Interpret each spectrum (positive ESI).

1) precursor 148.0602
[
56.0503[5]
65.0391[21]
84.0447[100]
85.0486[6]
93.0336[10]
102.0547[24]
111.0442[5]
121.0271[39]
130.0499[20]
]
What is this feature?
Likely glutamic acid, NC(CCC(=O)O)C(=O)O (C5H9NO4, [M+H]+). Class: Carboxylic acids and derivatives. It comes off at 36 s. Energy setting: 40.
Peak assignments: 130.0499: C5H8NO3+; 102.0547: C4H8NO2+; 84.0447: C4H6NO+; 56.0503: C3H6N+
Candidates for C5H9NO4 [M+H]+, with the chance of each: 0.89 glutamic acid, NC(CCC(=O)O)C(=O)O; 0.11 something else

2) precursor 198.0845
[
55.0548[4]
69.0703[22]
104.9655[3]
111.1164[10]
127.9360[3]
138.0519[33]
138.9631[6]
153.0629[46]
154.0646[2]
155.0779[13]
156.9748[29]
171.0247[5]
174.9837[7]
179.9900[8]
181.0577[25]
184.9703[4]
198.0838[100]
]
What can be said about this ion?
Tentatively Citrulline, NC(=O)NCCCC(N)C(=O)O (C6H13N3O3, [M+Na]+). Class: Carboxylic acids and derivatives. It comes off at 36 s. Energy setting: 40.
Peak assignments: 198.0838: C6H13N3NaO3+ precursor; 181.0577: C6H10N2NaO3+; 153.0629: C5H10N2NaO2+; 138.0519: C5H9NNaO2+; 69.0703: C5H9+; 55.0548: C4H7+
Candidates for C6H13N3O3 [M+Na]+, with the chance of each: 0.65 Citrulline, NC(=O)NCCCC(N)C(=O)O; 0.04 2-amino-5-(2-formylhydrazinyl)pentanoic acid, NC(CCCNNC=O)C(=O)O; 0.31 something else

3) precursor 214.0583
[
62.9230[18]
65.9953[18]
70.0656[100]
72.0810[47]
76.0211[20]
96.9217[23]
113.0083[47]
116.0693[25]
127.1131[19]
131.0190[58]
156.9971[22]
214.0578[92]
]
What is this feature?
Ion formula C6H13KN3O3+; adduct and structure open. This ion alone may not settle the call. It comes off at 37 s. Energy setting: 40.

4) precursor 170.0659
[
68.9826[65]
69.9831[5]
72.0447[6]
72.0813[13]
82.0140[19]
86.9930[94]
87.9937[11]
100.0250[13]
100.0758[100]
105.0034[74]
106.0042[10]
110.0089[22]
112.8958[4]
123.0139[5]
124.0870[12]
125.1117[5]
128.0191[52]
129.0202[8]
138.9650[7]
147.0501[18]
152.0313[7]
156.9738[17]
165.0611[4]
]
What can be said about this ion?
Reads as magnesium adduct ion (MgC6H12NO3+). It comes off at 37 s. Energy setting: 40.

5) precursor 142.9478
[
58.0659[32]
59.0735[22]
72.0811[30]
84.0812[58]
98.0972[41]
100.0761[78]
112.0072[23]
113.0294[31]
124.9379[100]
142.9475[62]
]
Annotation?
Mass differences fit H2O to 124.9379. No formula scored well. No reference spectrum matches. It comes off at 37 s. Energy setting: 40.

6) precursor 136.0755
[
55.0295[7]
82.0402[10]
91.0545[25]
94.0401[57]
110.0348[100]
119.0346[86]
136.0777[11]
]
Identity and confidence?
Ion formula C8H10NO+; adduct and structure open. A better scan would help confirm this. Much of the strong signal is not assigned to this ion. It comes off at 37 s. Energy setting: 40.

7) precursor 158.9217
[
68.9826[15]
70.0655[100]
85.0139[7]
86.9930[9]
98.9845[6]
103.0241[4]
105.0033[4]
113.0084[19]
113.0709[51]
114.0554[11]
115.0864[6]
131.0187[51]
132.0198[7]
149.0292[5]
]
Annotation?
Likely inorganic or metal-containing ion. A better scan would help confirm this. The spectrum may be mixed. It comes off at 37 s. Energy setting: 40.

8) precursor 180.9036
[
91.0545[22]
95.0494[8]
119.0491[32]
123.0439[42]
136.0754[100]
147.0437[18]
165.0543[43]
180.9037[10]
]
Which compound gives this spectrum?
Likely inorganic or metal-containing ion. A better scan would help confirm this. It comes off at 37 s. Energy setting: 40.

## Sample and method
Sample origin: Homo sapiens
Acquired on: Thermo Q Exactive HF-X Orbitrap
Sample metadata: material: gastric cancer cells; genotype: non-targeting control shRNA; strain: SNU-668 Erastin-resistant; method: positive ion mode; chromatography: Reversed phase; ACQUITY UPLC HSS T3 (100 x 2.1 mm, 1.8 µm); sample source: NC3
Study: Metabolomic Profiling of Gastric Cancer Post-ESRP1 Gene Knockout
